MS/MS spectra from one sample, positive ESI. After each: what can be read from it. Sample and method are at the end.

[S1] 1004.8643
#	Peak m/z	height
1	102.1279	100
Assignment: Tentative composition C65H114NO6+. This scan alone may not settle the call. Observed at 15.9 min. Collision energy 25.

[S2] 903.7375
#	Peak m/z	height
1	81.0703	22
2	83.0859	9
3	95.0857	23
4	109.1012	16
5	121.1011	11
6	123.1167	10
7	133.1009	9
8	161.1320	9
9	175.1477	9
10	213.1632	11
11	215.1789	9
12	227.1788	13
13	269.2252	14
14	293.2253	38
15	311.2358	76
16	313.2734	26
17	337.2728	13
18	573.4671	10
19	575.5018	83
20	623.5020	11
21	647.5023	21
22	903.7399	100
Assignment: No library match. No confident formula. By mass alone: 133.1009 C10H13+, 123.1167 C9H15+, 121.1011 C9H13+, 109.1012 C8H13+, 95.0857 C7H11+, 83.0859 C6H11+, 81.0703 C6H9+. Observed at 15.9 min. Collision energy 25.

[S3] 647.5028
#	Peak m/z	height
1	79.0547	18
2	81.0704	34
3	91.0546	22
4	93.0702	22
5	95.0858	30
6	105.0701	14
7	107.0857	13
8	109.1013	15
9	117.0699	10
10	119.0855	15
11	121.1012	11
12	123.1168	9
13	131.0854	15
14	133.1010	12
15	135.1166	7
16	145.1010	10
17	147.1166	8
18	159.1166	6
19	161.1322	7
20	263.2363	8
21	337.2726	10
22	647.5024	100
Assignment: Tentative composition C41H68NaO4+. This ion alone may not settle the call. Observed at 16.0 min. Collision energy 25.
Peak formulas, by exact mass: 79.0547 = C6H7+ | 81.0704 = C6H9+ | 91.0546 = C7H7+ | 93.0702 = C7H9+ | 95.0858 = C7H11+ | 105.0701 = C8H9+ | 107.0857 = C8H11+ | 109.1013 = C8H13+ | 117.0699 = C9H9+ | 119.0855 = C9H11+ | 121.1012 = C9H13+ | 123.1168 = C9H15+ | 131.0854 = C10H11+ | 133.1010 = C10H13+ | 135.1166 = C10H15+ | 145.1010 = C11H13+ | 147.1166 = C11H15+ | 159.1166 = C12H15+ | 161.1322 = C12H17+ | 263.2363 = C16H32NaO+ | 337.2726 = C19H38NaO3+ | 647.5024 = C41H68NaO4+ (precursor)

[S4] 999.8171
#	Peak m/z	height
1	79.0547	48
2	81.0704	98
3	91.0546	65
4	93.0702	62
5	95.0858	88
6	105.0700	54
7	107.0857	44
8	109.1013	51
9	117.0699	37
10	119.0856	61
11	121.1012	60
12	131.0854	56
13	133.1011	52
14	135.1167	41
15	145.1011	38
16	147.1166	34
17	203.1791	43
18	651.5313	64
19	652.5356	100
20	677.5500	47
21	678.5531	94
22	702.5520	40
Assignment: Ion formula C65H108NO6+; adduct and structure open. Likely class: Glycerolipids. The selected precursor is its M+1 isotope peak. Observed at 16.0 min. Collision energy 25.

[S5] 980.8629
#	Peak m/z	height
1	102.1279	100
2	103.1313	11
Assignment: Tentative composition C63H114NO6+. Observed at 16.0 min. Collision energy 25.

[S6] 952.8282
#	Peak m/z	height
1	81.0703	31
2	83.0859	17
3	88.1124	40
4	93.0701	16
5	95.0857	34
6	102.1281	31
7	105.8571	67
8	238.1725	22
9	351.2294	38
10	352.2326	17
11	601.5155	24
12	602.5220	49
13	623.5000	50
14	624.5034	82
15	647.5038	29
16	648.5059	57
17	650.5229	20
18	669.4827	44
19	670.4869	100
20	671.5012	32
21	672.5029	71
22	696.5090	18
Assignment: Tentative composition C61H110NO6+. This scan alone may not settle the call. Observed at 16.0 min. Collision energy 25.

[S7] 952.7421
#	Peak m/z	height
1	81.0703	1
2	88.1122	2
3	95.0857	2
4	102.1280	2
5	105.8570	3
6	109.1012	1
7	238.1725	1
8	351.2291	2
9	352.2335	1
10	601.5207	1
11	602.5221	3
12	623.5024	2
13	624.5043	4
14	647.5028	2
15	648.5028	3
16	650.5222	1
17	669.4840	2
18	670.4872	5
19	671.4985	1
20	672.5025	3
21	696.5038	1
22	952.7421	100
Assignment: Tentative composition C61H100NaO6+. The selected precursor is its M+1 isotope peak. The spectrum may be mixed. Observed at 16.0 min. Collision energy 25.

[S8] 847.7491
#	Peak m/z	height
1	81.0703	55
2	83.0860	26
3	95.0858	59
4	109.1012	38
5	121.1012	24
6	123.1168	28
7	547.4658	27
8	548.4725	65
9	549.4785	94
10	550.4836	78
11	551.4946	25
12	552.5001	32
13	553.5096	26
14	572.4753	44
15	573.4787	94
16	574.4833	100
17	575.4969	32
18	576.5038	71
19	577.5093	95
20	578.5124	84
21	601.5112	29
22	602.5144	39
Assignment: Tentative composition C52H99N2O6+. This ion alone may not settle the call. Observed at 16.0 min. Collision energy 25.
Peak formulas, by exact mass: 81.0703 = C6H9+ | 83.0860 = C6H11+ | 95.0858 = C7H11+ | 109.1012 = C8H13+ | 121.1012 = C9H13+ | 123.1168 = C9H15+ | 549.4785 = C34H63NO4+• | 550.4836 = C34H64NO4+ | 552.5001 = C34H66NO4+ | 573.4787 = C36H63NO4+• | 574.4833 = C36H64NO4+ | 577.5093 = C36H67NO4+• | 602.5144 = C38H68NO4+

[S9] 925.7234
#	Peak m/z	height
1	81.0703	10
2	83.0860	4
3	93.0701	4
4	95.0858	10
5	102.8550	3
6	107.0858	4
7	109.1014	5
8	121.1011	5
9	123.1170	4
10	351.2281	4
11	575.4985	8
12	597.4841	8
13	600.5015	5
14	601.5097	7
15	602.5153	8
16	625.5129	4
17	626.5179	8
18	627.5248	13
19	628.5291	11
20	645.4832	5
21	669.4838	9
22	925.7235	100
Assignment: Ion formula C59H98NaO6+; adduct and structure open. This ion alone may not settle the call. The spectrum may be mixed. Observed at 16.0 min. Collision energy 25.

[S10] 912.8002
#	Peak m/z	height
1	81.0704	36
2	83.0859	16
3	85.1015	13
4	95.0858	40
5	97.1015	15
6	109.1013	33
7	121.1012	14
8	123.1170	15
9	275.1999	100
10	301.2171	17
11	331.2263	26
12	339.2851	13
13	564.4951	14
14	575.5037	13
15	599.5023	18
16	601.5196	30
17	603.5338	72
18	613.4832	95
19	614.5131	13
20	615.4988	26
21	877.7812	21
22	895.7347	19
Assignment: C58H106NO6+; most likely C58H102O6 as [M+NH4]+. No structure assigned. Observed at 16.0 min. Collision energy 25.
Peak formulas, by exact mass: 81.0704 = C6H9+ | 83.0859 = C6H11+ | 85.1015 = C6H13+ | 95.0858 = C7H11+ | 97.1015 = C7H13+ | 109.1013 = C8H13+ | 121.1012 = C9H13+ | 123.1170 = C9H15+ | 275.1999 = C18H27O2+ | 301.2171 = C20H29O2+ | 331.2263 = C21H31O3+ | 575.5037 = C37H67O4+ | 599.5023 = C39H67O4+ | 601.5196 = C39H69O4+ | 603.5338 = C39H71O4+ | 613.4832 = C39H65O5+ | 614.5131 = C39H68NO4+ | 615.4988 = C39H67O5+

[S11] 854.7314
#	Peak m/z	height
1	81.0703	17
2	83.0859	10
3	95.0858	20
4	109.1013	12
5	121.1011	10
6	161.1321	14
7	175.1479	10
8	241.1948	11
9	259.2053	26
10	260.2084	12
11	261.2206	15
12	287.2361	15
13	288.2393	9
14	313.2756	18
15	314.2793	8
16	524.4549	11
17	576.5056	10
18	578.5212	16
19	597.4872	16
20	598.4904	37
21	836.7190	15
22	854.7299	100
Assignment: Tentative composition C55H97O6+. The selected precursor is its M+1 isotope peak. Observed at 16.1 min. Collision energy 25.

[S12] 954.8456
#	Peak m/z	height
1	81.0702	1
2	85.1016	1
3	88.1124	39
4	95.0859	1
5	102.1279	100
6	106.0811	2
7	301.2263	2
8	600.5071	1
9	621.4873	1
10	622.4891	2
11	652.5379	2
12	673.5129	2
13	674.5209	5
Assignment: Tentative composition C61H112NO6+. Observed at 16.1 min. Collision energy 25.

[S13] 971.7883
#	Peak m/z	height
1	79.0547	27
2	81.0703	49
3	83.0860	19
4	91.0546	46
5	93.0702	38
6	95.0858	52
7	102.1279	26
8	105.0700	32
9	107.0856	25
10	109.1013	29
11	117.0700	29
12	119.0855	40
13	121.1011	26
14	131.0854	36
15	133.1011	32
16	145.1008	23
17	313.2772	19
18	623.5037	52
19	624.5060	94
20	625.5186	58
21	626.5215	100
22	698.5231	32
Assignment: Ion formula C63H104NO6+; adduct and structure open. Likely class: Glycerolipids. The selected precursor is its M+1 isotope peak. Observed at 16.1 min. Collision energy 25.

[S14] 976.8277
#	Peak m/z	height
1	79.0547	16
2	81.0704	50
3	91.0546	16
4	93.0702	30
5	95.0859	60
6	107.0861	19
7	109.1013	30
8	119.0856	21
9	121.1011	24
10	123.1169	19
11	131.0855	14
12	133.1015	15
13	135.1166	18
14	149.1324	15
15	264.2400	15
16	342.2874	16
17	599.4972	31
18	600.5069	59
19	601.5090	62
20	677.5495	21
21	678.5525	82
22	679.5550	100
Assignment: Tentative composition C61H111NNaO6+. This ion alone may not settle the call. Observed at 16.1 min. Collision energy 25.
Peak formulas, by exact mass: 79.0547 = C6H7+ | 81.0704 = C6H9+ | 91.0546 = C7H7+ | 93.0702 = C7H9+ | 95.0859 = C7H11+ | 107.0861 = C8H11+ | 109.1013 = C8H13+ | 119.0856 = C9H11+ | 121.1011 = C9H13+ | 123.1169 = C9H15+ | 131.0855 = C10H11+ | 133.1015 = C10H13+ | 135.1166 = C10H15+ | 149.1324 = C11H17+ | 601.5090 = C38H67NO4+• | 677.5495 = C43H74NaO4+ | 679.5550 = C42H74NNaO4+•

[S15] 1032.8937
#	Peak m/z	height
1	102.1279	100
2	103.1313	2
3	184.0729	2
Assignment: Tentative composition C67H118NO6+. This scan alone may not settle the call. Observed at 16.1 min. Collision energy 25.

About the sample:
Sample origin: Mus musculus
Acquired on: Thermo Q Exactive Plus Orbitrap
Sample metadata: material: liver; time: 3 h NAC; method: positive mode, reversed phase C18; genotype: wild type; treatment: 24 h fasting then N-acetylcysteine; chromatography: Reversed phase; ACQUITY UPLC CSH C18 (100 x 2.1mm,1.7um)
Dataset: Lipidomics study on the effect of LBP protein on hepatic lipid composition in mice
